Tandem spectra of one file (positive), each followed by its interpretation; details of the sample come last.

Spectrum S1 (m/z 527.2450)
122.0597 = 79 (C7H8NO+)
131.0569 = 25
132.1022 = 102 (C6H14NO2+)
136.0753 = 21
145.0501 = 19
152.0718 = 31
154.0864 = 329 (C8H12NO2+)
155.0883 = 26
157.1344 = 35
170.0809 = 40
187.1206 = 21
188.0920 = 79 (C8H14NO4+)
203.1398 = 198 (C9H19N2O3+)
210.1117 = 50 (C11H16NO3+)
235.1443 = 109 (C13H19N2O2+)
263.1386 = 25
281.1491 = 1000 (C14H21N2O4+)
282.1527 = 170
283.1612 = 28
293.1479 = 72
311.1602 = 249
312.1639 = 46
329.1707 = 263 (C15H25N2O6+)
330.1731 = 46
347.1815 = 149 (C15H27N2O7+)
348.1850 = 20
491.2240 = 52 (C21H35N2O11+)
509.2312 = 20
Result: Likely formula C21H38N2O13 ([M+H]+, ion C21H39N2O13+). (p = 0.76). RT = 38 s

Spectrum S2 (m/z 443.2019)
72.0822 = 58 (C4H10N+)
114.0916 = 53 (C6H12NO+)
136.0760 = 58 (C8H10NO+)
150.0914 = 742 (C9H12NO+)
151.0943 = 70
154.0858 = 95 (C8H12NO2+)
156.1014 = 37
165.0550 = 63 (C9H9O3+)
180.1013 = 182 (C10H14NO2+)
182.0805 = 130 (C9H12NO3+)
182.1174 = 176 (C10H16NO2+)
198.1124 = 308 (C10H16NO3+)
199.1156 = 37
216.1225 = 960 (C10H18NO4+)
217.1260 = 115
225.1229 = 51 (C11H17N2O3+)
234.1326 = 48 (C10H20NO5+)
260.0916 = 127
281.1482 = 100
308.1124 = 107 (C15H18NO6+)
313.1557 = 44 (C18H21N2O3+)
359.1599 = 1000 (C19H23N2O5+)
360.1633 = 210
361.1726 = 57
389.1704 = 190 (C20H25N2O6+)
407.1812 = 364 (C20H27N2O7+)
408.1854 = 73
425.1927 = 89 (C20H29N2O8+)
Result: Likely formula C20H30N2O9 ([M+H]+, ion C20H31N2O9+). Likely class: Carboxylic acids and derivatives. (p = 0.84). RT = 40 s.
Ranked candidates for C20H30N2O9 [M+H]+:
CC(C)C(NCC1(O)OCC(O)C(O)C1O)C(=O)NC(Cc1ccc(O)cc1)C(=O)O 18%
CC(C)C(NCC(=O)C(O)C(O)C(O)CO)C(=O)NC(Cc1ccc(O)cc1)C(=O)O (in silico) 10%
not listed 72%

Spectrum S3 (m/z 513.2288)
85.0305 = 22
108.0457 = 29
127.0387 = 25
132.1022 = 78 (C6H14NO2+)
138.0552 = 22
140.0712 = 129 (C7H10NO2+)
143.1184 = 69 (C7H15N2O+)
149.0619 = 15
154.0490 = 19
171.1119 = 24
189.1223 = 138
190.1271 = 21
210.1130 = 29
221.1296 = 181 (C12H17N2O2+)
222.1307 = 31
249.1208 = 33
251.1362 = 30
267.1340 = 1000 (C13H19N2O4+)
268.1364 = 165
269.1412 = 29
279.1326 = 45
297.1454 = 201
298.1440 = 28
315.1567 = 177 (C14H23N2O6+)
316.1543 = 29
333.1623 = 50
337.1044 = 27
477.2096 = 32
Result: Likely formula C20H36N2O13 ([M+H]+, ion C20H37N2O13+). (p = 0.76). RT = 40 s

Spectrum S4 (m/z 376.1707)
74.0266 = 30
84.0436 = 62 (C4H6NO+)
86.0970 = 400 (C5H12N+)
130.0502 = 66 (C5H8NO3+)
131.0016 = 33
148.0610 = 155 (C5H10NO4+)
149.0126 = 40
149.0601 = 168 (C9H9O2+)
150.0648 = 35
150.0944 = 32
155.1179 = 124 (C8H15N2O+)
164.1088 = 39
180.0991 = 34
183.1134 = 56 (C9H15N2O2+)
184.0893 = 40
193.0657 = 29
198.1102 = 31
201.1228 = 1000 (C9H17N2O3+)
202.1244 = 91
216.1216 = 136
229.1177 = 74 (C10H17N2O4+)
261.1411 = 48
267.0550 = 31
293.1478 = 50
341.1636 = 46
Result: Tentatively Asp-Leu-Glu, CC(C)CC(NC(=O)C(N)CC(=O)O)C(=O)NC(CCC(=O)O)C(=O)O or a related isomer (C15H25N3O8, [M+H]+). (p = 0.51). RT = 42 s.
Ranked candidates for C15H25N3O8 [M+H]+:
Asp-Ile-Glu, CCC(C)C(NC(=O)C(N)CC(=O)O)C(=O)NC(CCC(=O)O)C(=O)O 11%
Asp-Leu-Glu, CC(C)CC(NC(=O)C(N)CC(=O)O)C(=O)NC(CCC(=O)O)C(=O)O 9%
CC(C)CC(NC(=O)CC(N)C(=O)O)C(=O)NC(CCC(=O)O)C(=O)O (in silico) 4%
not listed 76%

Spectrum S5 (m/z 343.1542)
105.0340 = 1000 (C7H5O+)
106.0394 = 118
122.0605 = 35
163.0757 = 994 (C10H11O2+)
164.0796 = 40
183.1138 = 69
Result: [M+H]+ of C20H22O5; best candidate, uncertain: Di(propylene glycol) dibenzoate, CC(COCC(C)OC(=O)c1ccccc1)OC(=O)c1ccccc1. Likely class: Benzene and substituted derivatives. (p = 0.60). RT = 44 s.
Ranked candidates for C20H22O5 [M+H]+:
Di(propylene glycol) dibenzoate, CC(COCC(C)OC(=O)c1ccccc1)OC(=O)c1ccccc1 60%
2-(2-benzoyloxypropoxy)propyl benzoate, CC(COC(=O)c1ccccc1)OCC(C)OC(=O)c1ccccc1 11%
3-(3-benzoyloxypropoxy)propyl benzoate, O=C(OCCCOCCCOC(=O)c1ccccc1)c1ccccc1 10%
2-(1-benzoyloxypropan-2-yloxy)propyl benzoate, CC(COC(=O)c1ccccc1)OC(C)COC(=O)c1ccccc1 9%
not listed 10%

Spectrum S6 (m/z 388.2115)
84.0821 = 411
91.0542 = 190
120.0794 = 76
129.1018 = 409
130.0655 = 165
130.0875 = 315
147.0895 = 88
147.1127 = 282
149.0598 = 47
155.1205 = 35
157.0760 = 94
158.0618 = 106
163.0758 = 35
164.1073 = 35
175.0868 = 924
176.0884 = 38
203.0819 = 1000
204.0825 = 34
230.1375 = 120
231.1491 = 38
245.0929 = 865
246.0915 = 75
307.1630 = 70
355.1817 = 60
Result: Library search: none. Formula: undetermined. By mass alone: 147.1127 C6H15N2O2+, 130.0875 C6H12NO2+, 130.0655 C9H8N+, 91.0542 C7H7+, 84.0821 C5H10N+. RT = 47 s

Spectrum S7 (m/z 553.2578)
86.0967 = 52 (C5H12N+)
164.1064 = 188 (C10H14NO+)
196.0984 = 47 (C10H14NO3+)
196.1323 = 126
212.1281 = 106 (C11H18NO3+)
213.1353 = 55
229.1562 = 130 (C11H21N2O3+)
230.1378 = 262 (C11H20NO4+)
231.1646 = 91
307.1647 = 1000
308.1665 = 225
309.1789 = 370
310.1848 = 62
337.1056 = 170
337.1764 = 55
338.1095 = 75
339.1899 = 114
355.1853 = 188
357.2055 = 94
365.1419 = 60 (C10H25N2O12+)
373.1982 = 144 (C17H29N2O7+)
375.2079 = 82
392.1895 = 261
469.2055 = 65
517.2344 = 180
519.2484 = 85
535.2519 = 86 (C23H39N2O12+)
553.2624 = 50 (C23H41N2O13+ precursor)
Result: Ion formula probably C23H41N2O13+. (p = 0.52). RT = 52 s

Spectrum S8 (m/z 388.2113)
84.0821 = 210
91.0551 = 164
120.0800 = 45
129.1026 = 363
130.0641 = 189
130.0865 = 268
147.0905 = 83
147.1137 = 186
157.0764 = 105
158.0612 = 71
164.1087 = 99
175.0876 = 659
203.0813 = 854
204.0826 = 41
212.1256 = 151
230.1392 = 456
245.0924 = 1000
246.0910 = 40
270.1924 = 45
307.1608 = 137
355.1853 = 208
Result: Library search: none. Formula: undetermined. By mass alone: 164.1087 C10H14NO+, 157.0764 C10H9N2+, 91.0551 C7H7+, 84.0821 C5H10N+. RT = 52 s

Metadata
Species: Homo sapiens
Mass spectrometer: maXis
Preparation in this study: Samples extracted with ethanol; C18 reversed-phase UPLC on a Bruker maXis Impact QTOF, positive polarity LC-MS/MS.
Material: feces
Clinical group: healthy late preterm infant
Method: C18 RP-UPLC maXis Impact positive mode
Keywords: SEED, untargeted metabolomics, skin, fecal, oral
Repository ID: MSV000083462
